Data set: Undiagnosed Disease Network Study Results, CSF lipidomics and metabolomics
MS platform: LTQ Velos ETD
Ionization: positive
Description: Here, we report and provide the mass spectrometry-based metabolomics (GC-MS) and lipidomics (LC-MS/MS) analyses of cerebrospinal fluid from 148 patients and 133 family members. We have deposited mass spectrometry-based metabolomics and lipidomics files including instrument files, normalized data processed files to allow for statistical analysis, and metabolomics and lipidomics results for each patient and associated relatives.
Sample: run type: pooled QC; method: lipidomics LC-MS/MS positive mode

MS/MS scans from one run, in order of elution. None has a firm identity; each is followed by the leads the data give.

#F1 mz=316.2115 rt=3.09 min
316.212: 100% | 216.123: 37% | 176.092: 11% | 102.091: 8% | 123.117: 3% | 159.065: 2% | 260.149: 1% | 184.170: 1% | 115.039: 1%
[M+H]+ of C16H29NO5; best candidate, uncertain: COC(=O)CCC(=O)OCCN1C(C)(C)CC(O)CC1(C)C.
Ranked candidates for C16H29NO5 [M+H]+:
COC(=O)CCC(=O)OCCN1C(C)(C)CC(O)CC1(C)C, p=65%
C=C(CC(=O)OC)OOCCN1C(C)(C)CC(O)CC1(C)C, p=6%
COC(=O)CCC(=O)OCCN1C(C)(C)CCC(O)C1(C)C, p=3%
other, p=26%
Peak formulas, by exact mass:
316.212 C16H30NO5+ (precursor)
260.149 C12H22NO5+
216.123 C10H18NO4+
176.092 C7H14NO4+
159.065 C7H11O4+
123.117 C9H15+
102.091 C5H12NO+

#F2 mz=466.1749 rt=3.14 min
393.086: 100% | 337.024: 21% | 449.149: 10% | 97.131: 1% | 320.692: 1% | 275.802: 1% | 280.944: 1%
Candidate ion formulas, none certain: C28H24N3O4+ (score 0.38, explains 81%); C26H25N3NaO4+ (score 0.09, explains 81%). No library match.

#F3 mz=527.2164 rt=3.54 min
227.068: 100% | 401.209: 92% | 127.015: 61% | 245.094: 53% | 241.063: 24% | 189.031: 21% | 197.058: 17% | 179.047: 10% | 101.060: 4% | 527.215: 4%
C22H41O10P2+; most likely C22H40O10P2 as [M+H]+. No structure assigned.
Ranked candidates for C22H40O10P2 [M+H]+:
COP(=O)(OC)OCC(CO)(CO)COP(=O)(OC)Oc1ccc(C(C)(C)C)cc1C(C)(C)C (in silico), p=14%
other, p=86%
Peak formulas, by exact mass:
527.215 C22H41O10P2+ (precursor)
401.209 C20H34O6P+
245.094 C11H18O4P+
241.063 C11H14O4P+
227.068 C7H16O6P+
197.058 C6H14O5P+
189.031 C7H10O4P+
179.047 C6H12O4P+
127.015 C2H8O4P+

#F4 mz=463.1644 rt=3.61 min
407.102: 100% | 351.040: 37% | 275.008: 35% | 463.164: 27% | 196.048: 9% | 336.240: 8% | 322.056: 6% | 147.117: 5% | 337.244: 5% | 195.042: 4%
Precursor loses C4H8 to 407.102. Candidate ion formulas, none certain: C21H27N4O6S+ (score 0.16, explains 89%). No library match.

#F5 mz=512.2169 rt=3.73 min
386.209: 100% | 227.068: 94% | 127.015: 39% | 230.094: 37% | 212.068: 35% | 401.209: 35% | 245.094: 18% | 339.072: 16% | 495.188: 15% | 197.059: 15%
Precursor loses NH3 to 495.188. Candidate ion formulas, none certain: C21H40NO9P2+ (score 0.32, explains 87%); C30H30N3O5+ (score 0.28, explains 83%). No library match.

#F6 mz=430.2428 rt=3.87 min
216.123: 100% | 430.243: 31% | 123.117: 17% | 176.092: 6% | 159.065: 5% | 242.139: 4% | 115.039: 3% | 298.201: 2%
Likely COC(=O)CCC(=O)OCCN1C(C)(C)CC(OC(=O)CCC(=O)OC)CC1(C)C (C21H35NO8, [M+H]+).
Ranked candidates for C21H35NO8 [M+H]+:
COC(=O)CCC(=O)OCCN1C(C)(C)CC(OC(=O)CCC(=O)OC)CC1(C)C, p=77%
other, p=23%
Peak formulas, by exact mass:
430.243 C21H36NO8+ (precursor)
242.139 C12H20NO4+
216.123 C10H18NO4+
176.092 C7H14NO4+
159.065 C7H11O4+ (*CCOC(=O)CCC(=O)OC)
123.117 C9H15+

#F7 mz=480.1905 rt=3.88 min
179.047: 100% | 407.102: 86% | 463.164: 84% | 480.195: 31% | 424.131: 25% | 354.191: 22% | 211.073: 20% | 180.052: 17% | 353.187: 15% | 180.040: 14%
Precursor loses NH3 to 463.164, C4H8 to 424.131. Candidate ion formulas, none certain: C27H27N3NaO4+ (score 0.16, explains 100%). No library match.

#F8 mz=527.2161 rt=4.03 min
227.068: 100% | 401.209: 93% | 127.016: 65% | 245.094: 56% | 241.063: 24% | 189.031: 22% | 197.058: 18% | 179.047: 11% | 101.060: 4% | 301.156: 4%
C22H41O10P2+; most likely C22H40O10P2 as [M+H]+. No structure assigned.
Ranked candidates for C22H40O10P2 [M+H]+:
COP(=O)(OC)OCC(CO)(CO)COP(=O)(OC)Oc1ccc(C(C)(C)C)cc1C(C)(C)C (in silico), p=14%
other, p=86%
Peak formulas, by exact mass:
401.209 C20H34O6P+
227.068 C7H16O6P+
197.058 C6H14O5P+
189.031 C7H10O4P+
179.047 C6H12O4P+
127.016 C2H8O4P+
101.060 C5H9O2+

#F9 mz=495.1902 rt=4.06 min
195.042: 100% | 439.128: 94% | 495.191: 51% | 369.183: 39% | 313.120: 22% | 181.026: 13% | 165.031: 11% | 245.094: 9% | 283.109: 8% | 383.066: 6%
Precursor loses C4H8 to 439.128. Candidate ion formulas, none certain: C21H37O9P2+ (score 0.13, explains 100%). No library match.

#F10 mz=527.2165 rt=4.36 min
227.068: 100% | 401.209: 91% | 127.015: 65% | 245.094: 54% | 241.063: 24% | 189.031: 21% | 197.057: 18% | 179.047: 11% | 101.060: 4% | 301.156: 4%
C22H41O10P2+; most likely C22H40O10P2 as [M+H]+. No structure assigned.
Ranked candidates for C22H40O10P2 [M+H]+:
COP(=O)(OC)OCC(CO)(CO)COP(=O)(OC)Oc1ccc(C(C)(C)C)cc1C(C)(C)C (in silico), p=14%
other, p=86%
Peak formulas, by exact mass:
401.209 C20H34O6P+
245.094 C11H18O4P+
241.063 C11H14O4P+
227.068 C7H16O6P+
197.057 C6H14O5P+
189.031 C7H10O4P+
179.047 C6H12O4P+
127.015 C2H8O4P+
101.060 C5H9O2+

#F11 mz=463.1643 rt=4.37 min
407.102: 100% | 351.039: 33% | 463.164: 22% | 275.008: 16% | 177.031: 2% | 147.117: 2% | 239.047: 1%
Precursor loses C4H8 to 407.102. Candidate ion formulas, none certain: C21H27N4O6S+ (score 0.15, explains 100%). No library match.

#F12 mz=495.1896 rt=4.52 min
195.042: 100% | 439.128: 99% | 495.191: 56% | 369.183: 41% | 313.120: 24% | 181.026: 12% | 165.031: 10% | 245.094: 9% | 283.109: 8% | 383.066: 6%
Precursor loses C4H8 to 439.128. Candidate ion formulas, none certain: C21H37O9P2+ (score 0.13, explains 100%). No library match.

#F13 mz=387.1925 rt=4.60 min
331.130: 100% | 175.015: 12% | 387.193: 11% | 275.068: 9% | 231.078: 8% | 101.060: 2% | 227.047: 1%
Ion formula probably C21H27N2O5+. Another ion of the same compound would help confirm this.
Peak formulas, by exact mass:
387.193 C21H27N2O5+ (precursor)
331.130 C17H19N2O5+
275.068 C13H11N2O5+
231.078 C12H11N2O3+

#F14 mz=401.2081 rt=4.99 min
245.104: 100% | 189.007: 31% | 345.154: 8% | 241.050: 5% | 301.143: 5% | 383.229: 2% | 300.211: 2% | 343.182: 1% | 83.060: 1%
Candidate ion formulas, none certain: C22H29N2O5+ (score 0.42, explains 91%). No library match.

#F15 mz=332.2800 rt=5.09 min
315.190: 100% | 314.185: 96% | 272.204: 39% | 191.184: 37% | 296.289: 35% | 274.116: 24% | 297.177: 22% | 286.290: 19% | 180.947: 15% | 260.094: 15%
Ion formula probably C18H38NO4+. A better scan would help confirm this. Some main peaks are unassigned, so the spectrum may be mixed.

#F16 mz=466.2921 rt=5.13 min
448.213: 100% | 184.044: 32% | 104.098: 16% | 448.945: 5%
Composition C22H45NO7P+; not identified further. A better scan would help confirm this. Some main peaks are unassigned, so the spectrum may be mixed.

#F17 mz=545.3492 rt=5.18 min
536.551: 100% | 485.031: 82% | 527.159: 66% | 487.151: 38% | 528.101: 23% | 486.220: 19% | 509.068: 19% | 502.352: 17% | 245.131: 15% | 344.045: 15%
Ion formula probably C31H50N2O4P+. Another ion of the same compound would help confirm this. Some main peaks are unassigned, so the spectrum may be mixed.

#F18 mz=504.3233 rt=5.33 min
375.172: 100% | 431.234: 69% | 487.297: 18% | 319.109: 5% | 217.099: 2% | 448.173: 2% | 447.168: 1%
Ion formula probably C29H47NO4P+.
Ranked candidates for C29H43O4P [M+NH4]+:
CC(C)(C)c1cc2c(c(C(C)(C)C)c1)OP(=O)(O)Oc1c(cc(C(C)(C)C)cc1C(C)(C)C)C2, p=47%
other, p=53%
Peak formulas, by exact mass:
487.297 C29H44O4P+
431.234 C25H36O4P+
375.172 C21H28O4P+
319.109 C17H20O4P+

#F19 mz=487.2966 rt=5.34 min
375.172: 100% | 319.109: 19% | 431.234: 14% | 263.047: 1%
[M+H]+ of C29H43O4P; best candidate, uncertain: CC(C)(C)c1cc2c(c(C(C)(C)C)c1)OP(=O)(O)Oc1c(cc(C(C)(C)C)cc1C(C)(C)C)C2. Likely class: Organic phosphoric acids and derivatives.
Ranked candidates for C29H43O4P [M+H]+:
CC(C)(C)c1cc2c(c(C(C)(C)C)c1)OP(=O)(O)Oc1c(cc(C(C)(C)C)cc1C(C)(C)C)C2, p=54%
CC(C)(C)c1ccc2c(C(C)(C)C)c1Cc1c(C(C)(C)C)ccc(c1C(C)(C)C)OP(=O)(O)O2, p=4%
COP1(=O)Oc2c(cc(C(C)(C)C)cc2C(C)(C)C)-c2cc(C(C)(C)C)cc(C(C)(C)C)c2O1, p=4%
CC(C)(C)c1cc2c(c(C(C)(C)C)c1)Cc1c(cc(C(C)(C)C)cc1C(C)(C)C)OP(=O)(O)O2, p=4%
other, p=34%
Peak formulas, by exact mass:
431.234 C25H36O4P+
375.172 C21H28O4P+
319.109 C17H20O4P+

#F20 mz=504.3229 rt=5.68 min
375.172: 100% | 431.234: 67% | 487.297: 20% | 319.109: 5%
[M+NH4]+ of C29H43O4P; best candidate, uncertain: CC(C)(C)c1cc2c(c(C(C)(C)C)c1)OP(=O)(O)Oc1c(cc(C(C)(C)C)cc1C(C)(C)C)C2.
Ranked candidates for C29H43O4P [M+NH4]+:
CC(C)(C)c1cc2c(c(C(C)(C)C)c1)OP(=O)(O)Oc1c(cc(C(C)(C)C)cc1C(C)(C)C)C2, p=62%
other, p=38%
Peak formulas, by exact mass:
487.297 C29H44O4P+
431.234 C25H36O4P+
375.172 C21H28O4P+
319.109 C17H20O4P+

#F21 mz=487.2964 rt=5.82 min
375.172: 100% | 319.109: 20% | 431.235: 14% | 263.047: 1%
[M+H]+ of C29H43O4P; best candidate, uncertain: CC(C)(C)c1cc2c(c(C(C)(C)C)c1)OP(=O)(O)Oc1c(cc(C(C)(C)C)cc1C(C)(C)C)C2. Likely class: Organic phosphoric acids and derivatives.
Ranked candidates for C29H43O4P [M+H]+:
CC(C)(C)c1cc2c(c(C(C)(C)C)c1)OP(=O)(O)Oc1c(cc(C(C)(C)C)cc1C(C)(C)C)C2, p=54%
CC(C)(C)c1ccc2c(C(C)(C)C)c1Cc1c(C(C)(C)C)ccc(c1C(C)(C)C)OP(=O)(O)O2, p=4%
COP1(=O)Oc2c(cc(C(C)(C)C)cc2C(C)(C)C)-c2cc(C(C)(C)C)cc(C(C)(C)C)c2O1, p=4%
CC(C)(C)c1cc2c(c(C(C)(C)C)c1)Cc1c(cc(C(C)(C)C)cc1C(C)(C)C)OP(=O)(O)O2, p=4%
other, p=34%
Peak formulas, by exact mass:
431.235 C25H36O4P+
375.172 C21H28O4P+
319.109 C17H20O4P+

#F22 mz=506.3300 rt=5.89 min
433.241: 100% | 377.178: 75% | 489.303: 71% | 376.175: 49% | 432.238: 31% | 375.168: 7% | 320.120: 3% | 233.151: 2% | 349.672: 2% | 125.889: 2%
Ion formula probably C29H47NO4P+. What was isolated is the M+2 isotope of that ion.

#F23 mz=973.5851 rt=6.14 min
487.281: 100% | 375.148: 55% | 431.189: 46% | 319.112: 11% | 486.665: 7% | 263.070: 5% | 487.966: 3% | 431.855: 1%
Ion formula probably C58H87O8P2+. A better scan would help confirm this.
Ranked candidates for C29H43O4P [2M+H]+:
CC(C)(C)c1cc2c(c(C(C)(C)C)c1)OP(=O)(O)Oc1c(cc(C(C)(C)C)cc1C(C)(C)C)C2, p=30%
other, p=70%

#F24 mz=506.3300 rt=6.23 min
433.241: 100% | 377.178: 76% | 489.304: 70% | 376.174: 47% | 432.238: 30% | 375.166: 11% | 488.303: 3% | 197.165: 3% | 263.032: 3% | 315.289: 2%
Ion formula probably C29H47NO4P+. What was isolated is the M+2 isotope of that ion.

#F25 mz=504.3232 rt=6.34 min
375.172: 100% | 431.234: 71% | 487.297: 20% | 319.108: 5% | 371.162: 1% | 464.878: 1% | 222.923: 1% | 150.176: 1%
[M+NH4]+ of C29H43O4P; best candidate, uncertain: CC(C)(C)c1cc2c(c(C(C)(C)C)c1)OP(=O)(O)Oc1c(cc(C(C)(C)C)cc1C(C)(C)C)C2.
Ranked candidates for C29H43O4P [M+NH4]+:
CC(C)(C)c1cc2c(c(C(C)(C)C)c1)OP(=O)(O)Oc1c(cc(C(C)(C)C)cc1C(C)(C)C)C2, p=61%
other, p=39%
Peak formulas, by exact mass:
487.297 C29H44O4P+
431.234 C25H36O4P+
375.172 C21H28O4P+
319.108 C17H20O4P+

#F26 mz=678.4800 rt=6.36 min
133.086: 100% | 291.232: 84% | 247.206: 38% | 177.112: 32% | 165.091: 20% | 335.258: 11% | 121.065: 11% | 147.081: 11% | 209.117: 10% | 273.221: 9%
[M+NH4]+ of C35H64O11; a weak lead is CCCCCCCCCc1ccc(OCCOCCOCCOCCOCCOCCOCCOCCOCCOCCO)cc1 or something close to it. Likely class: Phenol ethers.
Ranked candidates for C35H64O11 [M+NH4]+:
CCCCCCCCCc1ccc(OCCOCCOCCOCCOCCOCCOCCOCCOCCOCCO)cc1, p=34%
CC(C)CC(C)CC(C)c1ccc(OCCOCCOCCOCCOCCOCCOCCOCCOCCOCCO)cc1, p=6%
CCC(C)CCC(CC)c1ccc(OCCOCCOCCOCCOCCOCCOCCOCCOCCOCCO)cc1, p=6%
CCCCCCC(C)(C)c1ccc(OCCOCCOCCOCCOCCOCCOCCOCCOCCOCCO)cc1, p=4%
CC(C)CCCCCCc1ccc(OCCOCCOCCOCCOCCOCCOCCOCCOCCOCCO)cc1, p=3%
other, p=47%
Peak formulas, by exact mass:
335.258 C21H35O3+
291.232 C19H31O2+
273.221 C19H29O+
247.206 C17H27O+
209.117 C12H17O3+
177.112 C8H17O4+
165.091 C10H13O2+
147.081 C10H11O+
133.086 C6H13O3+
121.065 C8H9O+

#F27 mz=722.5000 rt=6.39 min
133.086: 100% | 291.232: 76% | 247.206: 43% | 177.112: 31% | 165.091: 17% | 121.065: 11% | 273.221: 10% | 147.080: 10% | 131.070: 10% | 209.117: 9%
[M+NH4]+ of C37H68O12; a weak lead is CCCCCCCCCc1ccc(OCCOCCOCCOCCOCCOCCOCCOCCOCCOCCOCCO)cc1 or something close to it. A better scan would help confirm this.
Ranked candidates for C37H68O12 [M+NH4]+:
CCCCCCCCCc1ccc(OCCOCCOCCOCCOCCOCCOCCOCCOCCOCCOCCO)cc1, p=28%
CCCCCCC(C)(C)c1ccc(OCCOCCOCCOCCOCCOCCOCCOCCOCCOCCOCCO)cc1, p=4%
CCC(C)CCC(CC)c1ccc(OCCOCCOCCOCCOCCOCCOCCOCCOCCOCCOCCO)cc1, p=3%
CCCCCC(C)(CC)c1ccc(OCCOCCOCCOCCOCCOCCOCCOCCOCCOCCOCCO)cc1, p=3%
other, p=62%
Peak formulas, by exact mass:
291.232 C19H31O2+
273.221 C19H29O+
247.206 C17H27O+
209.117 C12H17O3+
177.112 C8H17O4+
165.091 C10H13O2+
147.080 C10H11O+
133.086 C6H13O3+
131.070 C6H11O3+
121.065 C8H9O+

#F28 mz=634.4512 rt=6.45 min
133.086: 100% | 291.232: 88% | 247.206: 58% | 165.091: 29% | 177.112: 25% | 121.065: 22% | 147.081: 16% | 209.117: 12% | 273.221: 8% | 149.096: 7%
[M+NH4]+ of C33H60O10; best candidate, uncertain: Nonoxynol-9, CCCCCCCCCc1ccc(OCCOCCOCCOCCOCCOCCOCCOCCOCCO)cc1. Likely class: Phenol ethers.
Ranked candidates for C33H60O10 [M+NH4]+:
Nonoxynol-9, CCCCCCCCCc1ccc(OCCOCCOCCOCCOCCOCCOCCOCCOCCO)cc1, p=52%
CCC(C)CCC(CC)c1ccc(OCCOCCOCCOCCOCCOCCOCCOCCOCCO)cc1, p=7%
CCC(C)CC(C)(CC)c1ccc(OCCOCCOCCOCCOCCOCCOCCOCCOCCO)cc1, p=6%
CCCCCCC(C)(C)c1ccc(OCCOCCOCCOCCOCCOCCOCCOCCOCCO)cc1, p=5%
other, p=30%
Peak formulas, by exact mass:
291.232 C19H31O2+
273.221 C19H29O+
247.206 C17H27O+
209.117 C12H17O3+
177.112 C8H17O4+
165.091 C10H13O2+
149.096 C10H13O+
147.081 C10H11O+
133.086 C6H13O3+
121.065 C8H9O+

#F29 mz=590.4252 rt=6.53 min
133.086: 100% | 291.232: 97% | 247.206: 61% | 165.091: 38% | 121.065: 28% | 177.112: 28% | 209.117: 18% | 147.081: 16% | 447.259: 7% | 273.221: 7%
[M+NH4]+ of C31H56O9; a weak lead is CCCCCCCCCc1ccc(OCCOCCOCCOCCOCCOCCOCCOCCO)cc1 or something close to it. A better scan would help confirm this.
Ranked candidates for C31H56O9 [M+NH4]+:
CCCCCCCCCc1ccc(OCCOCCOCCOCCOCCOCCOCCOCCO)cc1, p=24%
CCCCCCC(C)(C)c1ccc(OCCOCCOCCOCCOCCOCCOCCOCCO)cc1, p=16%
other, p=60%
Peak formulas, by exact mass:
447.259 C22H39O9+
291.232 C19H31O2+
273.221 C19H29O+
247.206 C17H27O+
209.117 C12H17O3+
165.091 C10H13O2+
147.081 C10H11O+
121.065 C8H9O+

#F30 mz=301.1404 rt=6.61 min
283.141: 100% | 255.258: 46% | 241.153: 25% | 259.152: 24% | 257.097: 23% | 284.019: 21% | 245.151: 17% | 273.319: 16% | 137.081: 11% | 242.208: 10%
Ion formula probably C16H22NaO4+. Another ion of the same compound would help confirm this.

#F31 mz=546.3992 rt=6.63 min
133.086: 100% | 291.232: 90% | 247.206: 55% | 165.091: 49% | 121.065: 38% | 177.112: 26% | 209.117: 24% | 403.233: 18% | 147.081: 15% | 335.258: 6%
[M+NH4]+ of C29H52O8; a weak lead is CCCCCCCCCc1ccc(OCCOCCOCCOCCOCCOCCOCCO)cc1 or something close to it.
Ranked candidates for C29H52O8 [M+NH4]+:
CCCCCCCCCc1ccc(OCCOCCOCCOCCOCCOCCOCCO)cc1, p=21%
CCCCCCC(C)(C)c1ccc(OCCOCCOCCOCCOCCOCCOCCO)cc1, p=17%
other, p=62%
Peak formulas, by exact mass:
403.233 C20H35O8+
291.232 C19H31O2+
247.206 C17H27O+
209.117 C12H17O3+
165.091 C10H13O2+
147.081 C10H11O+
121.065 C8H9O+

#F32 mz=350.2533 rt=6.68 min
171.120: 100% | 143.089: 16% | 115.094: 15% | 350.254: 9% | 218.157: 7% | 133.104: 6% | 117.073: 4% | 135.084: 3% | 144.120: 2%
Candidate ion formulas, none certain: C21H36NOS+ (score 0.45, explains 81%). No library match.

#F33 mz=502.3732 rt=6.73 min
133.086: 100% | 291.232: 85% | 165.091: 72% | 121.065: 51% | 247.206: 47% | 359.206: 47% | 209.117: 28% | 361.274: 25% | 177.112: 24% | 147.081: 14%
[M+NH4]+ of C27H48O7; a weak lead is CCCCCCCCCc1ccc(OCCOCCOCCOCCOCCOCCO)cc1 or something close to it. A better scan would help confirm this.
Ranked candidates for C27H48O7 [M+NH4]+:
CCCCCCCCCc1ccc(OCCOCCOCCOCCOCCOCCO)cc1, p=17%
CCCCCCC(C)(C)c1ccc(OCCOCCOCCOCCOCCOCCO)cc1, p=7%
other, p=76%
Peak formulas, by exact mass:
359.206 C18H31O7+
247.206 C17H27O+
209.117 C12H17O3+
165.091 C10H13O2+
147.081 C10H11O+
121.065 C8H9O+

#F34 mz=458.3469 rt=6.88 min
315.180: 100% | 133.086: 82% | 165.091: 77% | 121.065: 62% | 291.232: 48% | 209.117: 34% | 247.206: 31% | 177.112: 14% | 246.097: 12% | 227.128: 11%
[M+NH4]+ of C25H44O6; a weak lead is CCCCCCC(C)(C)c1ccc(OCCOCCOCCOCCOCCO)cc1 or something close to it. Likely class: Benzene and substituted derivatives. A better scan would help confirm this.
Ranked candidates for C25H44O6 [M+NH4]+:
CCCCCCC(C)(C)c1ccc(OCCOCCOCCOCCOCCO)cc1, p=39%
CCCCCCCCCc1ccc(OCCOCCOCCOCCOCCO)cc1, p=10%
CCCCCC(C)(CC)c1ccc(OCCOCCOCCOCCOCCO)cc1, p=4%
CCC(C)CCC(CC)c1ccc(OCCOCCOCCOCCOCCO)cc1, p=4%
other, p=43%
Peak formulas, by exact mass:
315.180 C16H27O6+
247.206 C17H27O+
246.097 C10H16NO6+
227.128 C12H19O4+
209.117 C12H17O3+
165.091 C10H13O2+
121.065 C8H9O+
